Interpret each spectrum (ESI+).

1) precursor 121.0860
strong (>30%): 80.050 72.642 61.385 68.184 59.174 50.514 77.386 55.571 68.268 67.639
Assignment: Best ion formula, uncertain: C5H13O3+. This scan alone may not settle the call. Some main peaks are unassigned, so the spectrum may be mixed. Observed at 6.0 min. CE 35.

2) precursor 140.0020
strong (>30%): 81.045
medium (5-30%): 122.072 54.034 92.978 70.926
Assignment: Unassigned. Observed at 6.0 min. CE 35.

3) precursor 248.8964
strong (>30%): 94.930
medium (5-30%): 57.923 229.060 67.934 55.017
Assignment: Reads as inorganic or metal-containing ion. Observed at 6.0 min. CE 35.

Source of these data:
Sample origin: Vibrio cholerae
Acquired on: Thermo Fusion Orbitrap
Strain: N16961 background
Material: bacterial cells
Method: hilic pos
Sample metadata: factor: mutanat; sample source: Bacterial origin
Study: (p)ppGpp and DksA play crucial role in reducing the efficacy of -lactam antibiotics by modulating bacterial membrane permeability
